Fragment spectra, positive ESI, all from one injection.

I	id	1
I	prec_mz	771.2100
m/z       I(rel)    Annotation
129.1089  8.9
173.1266  15.1
175.0397  11.2      C10H7O3+
177.0578  14.9
203.1032  17.2
207.0655  100.0     C11H11O4+
208.0725  14.9      C11H12O4+•
213.0859  10.2
226.1186  18.4
229.1529  10.6
243.1399  9.1       C16H19O2+
246.1172  8.7
293.1464  10.1
313.0729  9.9       C17H13O6+
351.1039  16.9      C24H15O3+
369.1125  15.7      C24H17O4+
540.2990  8.9
735.1727  9.0
Annotation: Ion formula probably C37H39O18+. This scan alone may not settle the call. Observed at 224 s.

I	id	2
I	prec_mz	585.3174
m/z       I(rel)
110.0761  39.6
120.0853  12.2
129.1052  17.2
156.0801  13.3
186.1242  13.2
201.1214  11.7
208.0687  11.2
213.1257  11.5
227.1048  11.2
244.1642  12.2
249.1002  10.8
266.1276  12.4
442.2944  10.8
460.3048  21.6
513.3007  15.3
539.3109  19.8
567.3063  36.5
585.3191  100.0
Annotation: No confident formula. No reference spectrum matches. Observed at 229 s.

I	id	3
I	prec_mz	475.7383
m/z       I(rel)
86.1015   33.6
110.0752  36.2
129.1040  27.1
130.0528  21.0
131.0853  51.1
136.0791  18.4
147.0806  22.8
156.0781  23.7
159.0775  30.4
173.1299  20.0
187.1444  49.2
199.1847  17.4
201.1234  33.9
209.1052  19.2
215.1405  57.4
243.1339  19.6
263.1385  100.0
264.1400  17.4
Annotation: Low-mass fragments fit 131.0853 C10H11+. No confident formula. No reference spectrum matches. Observed at 222 s.

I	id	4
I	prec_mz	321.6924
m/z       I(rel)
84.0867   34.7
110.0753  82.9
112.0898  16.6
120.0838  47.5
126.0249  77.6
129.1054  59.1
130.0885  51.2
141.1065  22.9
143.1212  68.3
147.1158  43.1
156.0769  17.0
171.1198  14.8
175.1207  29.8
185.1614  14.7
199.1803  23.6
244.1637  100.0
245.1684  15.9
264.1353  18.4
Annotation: No confident formula. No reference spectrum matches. Observed at 223 s.

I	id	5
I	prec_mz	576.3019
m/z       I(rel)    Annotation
86.1033   21.0
110.0758  38.2
116.0764  19.1
120.0839  19.4      C5H14NS+
129.1037  37.0
173.1317  21.9
183.1483  18.0
187.1106  28.8      C11H13N3+•
211.1435  14.2
213.0875  17.1      C9H13N2O4+
215.1404  100.0     C10H19N2O3+
217.1338  35.5      C13H17N2O+
227.1039  16.2      C10H15N2O4+
235.1058  16.2
243.1321  61.5      C6H19N4O6+
244.1304  17.4      C10H18N3O4+
245.1255  15.9      C9H17N4O4+
263.1360  23.4      C9H19N4O5+
Annotation: Ion formula probably C25H46N5O8S+. This scan alone may not settle the call. Observed at 220 s.

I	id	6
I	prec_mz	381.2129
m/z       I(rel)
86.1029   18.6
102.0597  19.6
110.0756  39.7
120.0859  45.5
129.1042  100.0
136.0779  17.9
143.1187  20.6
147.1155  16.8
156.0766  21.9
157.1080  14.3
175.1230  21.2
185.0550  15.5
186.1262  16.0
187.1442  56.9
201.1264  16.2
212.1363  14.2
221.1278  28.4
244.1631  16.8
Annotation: Low-mass fragments fit 157.1080 C6H13N4O+, 156.0766 C6H10N3O2+, 143.1187 C7H15N2O+. No confident formula. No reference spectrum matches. Observed at 226 s.

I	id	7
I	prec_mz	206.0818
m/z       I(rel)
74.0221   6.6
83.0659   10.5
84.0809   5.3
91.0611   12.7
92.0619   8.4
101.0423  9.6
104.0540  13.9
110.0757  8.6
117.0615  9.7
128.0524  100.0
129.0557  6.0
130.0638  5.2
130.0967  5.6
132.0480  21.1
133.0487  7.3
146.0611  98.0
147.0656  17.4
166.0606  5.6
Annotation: Losses from the precursor: C2H4O2 to 146.0611. Low-mass fragments fit 84.0809 C5H10N+. No confident formula. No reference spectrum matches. Observed at 231 s.

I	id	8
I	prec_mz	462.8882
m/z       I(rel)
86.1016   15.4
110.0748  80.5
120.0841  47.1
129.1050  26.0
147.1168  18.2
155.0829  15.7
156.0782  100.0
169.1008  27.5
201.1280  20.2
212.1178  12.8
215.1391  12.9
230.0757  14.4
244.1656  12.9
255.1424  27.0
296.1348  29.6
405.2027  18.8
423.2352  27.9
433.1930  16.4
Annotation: Low-mass fragments fit 147.1168 C11H15+. No confident formula. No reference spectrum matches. Observed at 235 s.

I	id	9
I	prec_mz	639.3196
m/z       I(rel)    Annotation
116.0750  32.7
120.0844  26.3
218.1022  23.6      C9H16NO5+
236.1129  21.5      C9H18NO6+
251.1392  19.5      C13H19N2O3+
263.1381  100.0     C14H19N2O3+
264.1432  19.7
265.1547  36.3      C14H21N2O3+
269.1501  18.6      C13H21N2O4+
279.1324  36.3
293.1491  28.1      C15H21N2O4+
295.1643  66.3      C15H23N2O4+
313.1761  52.1      C15H25N2O5+
323.1596  50.6      C16H23N2O5+
331.1858  46.6      C15H27N2O6+
341.1689  34.6
359.1787  21.7      C11H27N4O9+
440.2152  19.1      C18H34NO11+
Annotation: Ion formula probably C30H47N4O11+. Observed at 219 s.
Ranked candidates for C30H46N4O11 [M+H]+: CC(C)CC(NC(=O)C(NCC(=O)C(O)C(O)C(O)CO)C(C)O)C(=O)NC(Cc1ccccc1)C(=O)N1CCCC1C(=O)O (in silico) 0.14 | other 0.86

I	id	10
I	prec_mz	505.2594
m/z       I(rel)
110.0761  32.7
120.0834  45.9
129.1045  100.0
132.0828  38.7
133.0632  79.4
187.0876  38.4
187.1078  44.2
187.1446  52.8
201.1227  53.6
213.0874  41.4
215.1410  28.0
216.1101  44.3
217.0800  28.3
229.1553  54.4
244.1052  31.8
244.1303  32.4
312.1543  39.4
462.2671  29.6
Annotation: No confident formula. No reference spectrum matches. Observed at 233 s.

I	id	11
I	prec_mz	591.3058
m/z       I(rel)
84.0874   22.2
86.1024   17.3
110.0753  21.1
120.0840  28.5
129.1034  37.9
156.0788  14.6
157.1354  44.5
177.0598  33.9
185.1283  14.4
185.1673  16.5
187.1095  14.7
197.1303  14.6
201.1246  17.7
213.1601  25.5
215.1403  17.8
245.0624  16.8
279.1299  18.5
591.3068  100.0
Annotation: Low-mass fragments fit 129.1034 C6H13N2O+. No confident formula. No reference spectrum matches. Observed at 224 s.

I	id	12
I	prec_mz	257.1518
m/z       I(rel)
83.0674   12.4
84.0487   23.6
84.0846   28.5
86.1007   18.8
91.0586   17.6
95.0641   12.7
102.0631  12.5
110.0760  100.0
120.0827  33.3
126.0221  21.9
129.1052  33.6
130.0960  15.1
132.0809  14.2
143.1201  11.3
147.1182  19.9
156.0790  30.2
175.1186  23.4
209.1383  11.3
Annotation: Low-mass fragments fit 147.1182 C11H15+. No confident formula. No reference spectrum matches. Observed at 230 s.

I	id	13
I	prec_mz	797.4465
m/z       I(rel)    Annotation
212.1039  23.8      C9H14N3O3+
214.1170  14.9
215.1283  5.4       C11H19O4+
229.1341  4.4       C14H17N2O+
260.1599  8.7
325.1842  19.9
326.1869  4.7
327.2015  7.4
342.1651  5.1
454.2260  7.3
471.2540  100.0
472.2557  29.0
473.2659  5.2
538.2974  6.3
584.3368  6.9
634.3582  4.7
651.3839  9.6
797.4515  19.1      C35H61N10O11+ precursor
Annotation: Likely formula C35H60N10O11 ([M+H]+, ion C35H61N10O11+). Observed at 220 s.

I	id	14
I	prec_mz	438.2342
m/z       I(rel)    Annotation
84.0516   32.1
84.0857   31.6
110.0758  27.7
129.1052  50.4
147.1135  32.0      C6H15N2O2+
155.0828  50.7      C7H11N2O2+
177.0584  47.3      C13H7N+•
185.1660  100.0     C10H21N2O+
199.1098  30.6      C12H13N3+•
201.1256  27.1      C12H15N3+•
204.1035  50.7      C12H14NO2+
204.1341  49.9      C8H18N3O3+
211.1436  45.6      C11H19N2O2+
215.1387  24.0      C10H19N2O3+
227.1022  54.8      C10H15N2O4+
229.1542  53.5      C11H21N2O3+
292.1986  42.1
318.1776  33.0
Annotation: Likely Dicoumaroyl Spermidine, O=C(C=Cc1ccc(O)cc1)NCCCCNCCCNC(=O)C=Cc1ccc(O)cc1 or a close isomer (C25H31N3O4, [M+H]+). This scan alone may not settle the call. Observed at 224 s.
Ranked candidates for C25H31N3O4 [M+H]+: Dicoumaroyl Spermidine, O=C(C=Cc1ccc(O)cc1)NCCCCNCCCNC(=O)C=Cc1ccc(O)cc1 0.30 | O=C1CC(c2ccc(O)cc2)NCCCN(C(=O)C=Cc2ccc(O)cc2)CCCCN1 0.07 | other 0.63

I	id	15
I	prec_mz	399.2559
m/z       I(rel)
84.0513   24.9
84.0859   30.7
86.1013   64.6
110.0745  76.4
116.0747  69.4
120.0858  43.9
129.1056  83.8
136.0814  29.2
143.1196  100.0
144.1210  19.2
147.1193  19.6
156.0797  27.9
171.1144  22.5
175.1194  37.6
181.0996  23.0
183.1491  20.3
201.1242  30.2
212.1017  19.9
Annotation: No confident formula. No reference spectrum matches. Observed at 225 s.

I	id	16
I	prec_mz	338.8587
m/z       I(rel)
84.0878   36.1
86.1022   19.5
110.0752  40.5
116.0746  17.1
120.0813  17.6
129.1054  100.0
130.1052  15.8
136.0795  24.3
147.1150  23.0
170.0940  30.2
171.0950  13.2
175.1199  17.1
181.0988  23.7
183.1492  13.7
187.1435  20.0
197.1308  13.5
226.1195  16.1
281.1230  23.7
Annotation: Low-mass fragments fit 120.0813 C8H10N+. Commonly read as 120.0813 (phenylalanine immonium), though other structures fit. No confident formula. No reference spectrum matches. Observed at 234 s.

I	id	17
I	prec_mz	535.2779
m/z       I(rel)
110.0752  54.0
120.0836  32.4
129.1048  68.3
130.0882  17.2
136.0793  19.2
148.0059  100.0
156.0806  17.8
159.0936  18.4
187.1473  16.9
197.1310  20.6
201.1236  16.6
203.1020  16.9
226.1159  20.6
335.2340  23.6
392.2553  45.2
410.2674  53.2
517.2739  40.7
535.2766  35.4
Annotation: Losses from the precursor: H2O to 517.2739. Low-mass fragments fit 156.0806 C11H10N+. No confident formula. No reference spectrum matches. Observed at 230 s.

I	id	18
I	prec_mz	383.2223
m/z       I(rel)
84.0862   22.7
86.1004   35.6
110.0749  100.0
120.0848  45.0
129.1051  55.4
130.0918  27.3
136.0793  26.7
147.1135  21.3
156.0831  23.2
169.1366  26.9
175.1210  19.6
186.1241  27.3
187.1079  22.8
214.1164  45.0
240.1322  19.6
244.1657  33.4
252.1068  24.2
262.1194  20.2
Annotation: No confident formula. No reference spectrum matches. Observed at 235 s.

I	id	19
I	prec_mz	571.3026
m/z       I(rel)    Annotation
110.0749  25.7
120.0848  15.3      C5H14NS+
126.0251  17.4      C5H6N2S+•
129.1049  23.0
136.0778  19.2
147.1154  23.1
185.1646  12.8      C10H21N2O+
201.1245  13.2      C9H17N2O3+
215.1375  14.2
335.2334  14.3      C19H31N2O3+
410.2661  18.1
428.2793  31.4      C26H38NO4+
446.2874  25.9
447.2943  17.5
460.2524  18.3      C26H38NO4S+
553.2905  64.3
554.2975  32.0
571.3048  100.0     C28H47N2O8S+ precursor
Annotation: Ion formula probably C28H47N2O8S+. Observed at 228 s.

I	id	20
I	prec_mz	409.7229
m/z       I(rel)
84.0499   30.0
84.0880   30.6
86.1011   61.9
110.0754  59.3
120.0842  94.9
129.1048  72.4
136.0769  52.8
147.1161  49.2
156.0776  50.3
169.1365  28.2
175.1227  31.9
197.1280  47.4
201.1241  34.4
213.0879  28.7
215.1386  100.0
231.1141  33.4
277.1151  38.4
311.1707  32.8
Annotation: Low-mass fragments fit 136.0769 C8H10NO+. Commonly read as 136.0769 (tyrosine immonium), though other structures fit. No confident formula. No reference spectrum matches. Observed at 220 s.

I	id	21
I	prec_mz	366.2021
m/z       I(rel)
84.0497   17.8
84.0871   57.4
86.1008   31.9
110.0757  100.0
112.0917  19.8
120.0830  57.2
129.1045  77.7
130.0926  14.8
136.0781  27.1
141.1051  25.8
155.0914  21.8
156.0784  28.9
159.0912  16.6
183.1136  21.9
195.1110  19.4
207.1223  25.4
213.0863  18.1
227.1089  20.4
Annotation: Low-mass fragments fit 159.0912 C10H11N2+. Commonly read as 159.0912 (tryptophan immonium), though other structures fit. No confident formula. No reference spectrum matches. Observed at 224 s.

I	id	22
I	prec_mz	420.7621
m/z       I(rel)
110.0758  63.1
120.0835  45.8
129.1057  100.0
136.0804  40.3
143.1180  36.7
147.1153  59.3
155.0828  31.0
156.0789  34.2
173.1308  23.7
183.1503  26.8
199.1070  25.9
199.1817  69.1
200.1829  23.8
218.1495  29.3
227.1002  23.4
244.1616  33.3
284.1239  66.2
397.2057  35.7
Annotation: No confident formula. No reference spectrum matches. Observed at 232 s.

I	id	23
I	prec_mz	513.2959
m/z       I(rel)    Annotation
110.0744  8.5
126.0255  11.8      C5H6N2S+•
129.1052  6.2
147.1184  5.1
157.1017  5.0       C12H13+
159.1174  5.8       C12H15+
208.0661  4.9
335.2357  7.1
352.2625  8.2
353.2500  5.1
370.2725  59.1
371.2767  13.7
388.2833  36.2
389.2897  8.8
477.2759  6.1
495.2874  54.7      C26H43N2O5S+ (loss of H2O)
496.2893  15.3
513.2991  100.0     C26H45N2O6S+ precursor
Annotation: Ion formula probably C26H45N2O6S+. Observed at 229 s.

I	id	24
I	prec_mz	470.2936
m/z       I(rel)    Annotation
86.1025   18.9
116.0743  24.8
129.1057  15.2
177.0556  7.3       C10H9O3+
196.1467  18.9
197.1288  33.4      C10H17N2O2+
214.1567  91.7
215.1400  9.6       C10H19N2O3+
224.1388  31.1      C11H18N3O2+
225.1245  16.2      C11H17N2O3+
229.1540  52.0
242.1500  100.0     C11H20N3O3+
243.1531  12.0
337.2225  26.0      C17H29N4O3+
338.2110  11.4
355.2321  58.7
356.2329  11.0
452.2849  9.8
Annotation: Ion formula probably C22H40N5O6+. Observed at 221 s.
Ranked candidates for C22H39N5O6 [M+H]+: Gln-Leu-Leu-Pro, CC(C)CC(NC(=O)C(N)CCC(N)=O)C(=O)NC(CC(C)C)C(=O)N1CCCC1C(=O)O 0.17 | other 0.83

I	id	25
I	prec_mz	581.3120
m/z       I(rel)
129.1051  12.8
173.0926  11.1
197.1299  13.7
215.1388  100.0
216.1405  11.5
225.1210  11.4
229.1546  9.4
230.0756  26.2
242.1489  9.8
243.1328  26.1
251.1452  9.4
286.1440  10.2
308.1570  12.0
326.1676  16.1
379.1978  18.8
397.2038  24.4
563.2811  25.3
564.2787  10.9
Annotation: No confident formula. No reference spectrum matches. Observed at 231 s.

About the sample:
Organism or sample type: Mus musculus
Instrument: maXis 4G
Preparation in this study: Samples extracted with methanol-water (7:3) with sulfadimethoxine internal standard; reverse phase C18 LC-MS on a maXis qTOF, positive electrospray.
Sample: material: jejunum; treatment: PLT bile acid gavage; extract: methanol-water (7:3)
Project: Bile acids gavage experiment
Tags: bile acids, mice
MassIVE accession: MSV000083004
